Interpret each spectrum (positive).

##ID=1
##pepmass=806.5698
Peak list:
146.981,14
184.073,100
603.530,6
605.553,7 C39H73O4+
625.519,16
626.512,7
627.533,9 C41H71O4+
749.515,12 C43H74O8P+ loss of C3H7N
750.513,6
751.526,9 C43H76O8P+ loss of C3H5N
Result: C46H81NO8P+; most likely C46H80NO8P as [M+H]+. No structure assigned. Class: Glycerophospholipids. A better scan would help confirm this. (p = 0.88). Retention 10.0 min.

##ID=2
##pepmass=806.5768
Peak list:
146.981,22
184.073,100
361.274,8 C23H37O3+
603.533,5 C39H71O4+
605.546,7 C39H73O4+
625.511,11
627.521,8
749.512,16 C43H74O8P+ loss of C3H7N
750.514,7
751.524,9 C43H76O8P+ loss of C3H5N
Result: C46H81NO8P+; most likely C46H80NO8P as [M+H]+. No structure assigned. Class: Glycerophospholipids. (p = 0.89). Retention 10.0 min.

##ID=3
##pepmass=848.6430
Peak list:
146.981,6
184.073,100
185.077,3
506.487,10
507.505,3
787.558,5
788.573,3
789.570,6 C47H82O7P+ loss of C3H9N
791.607,5
846.631,7
Result: Tentatively the lipid PC O-42:6 (C50H90NO7P, [M+H]+). A better scan would help confirm this. (p = 0.64). Retention 10.1 min.

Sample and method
Source: Homo sapiens
Acquired on: maXis
This injection: material: sputum; extract: ethyl acetate and methanol; clinical group: cystic fibrosis; method: Bruker maXis Impact II, C18 reversed-phase LC-MS/MS
Dataset: Longitudinal CF Sputum Samples
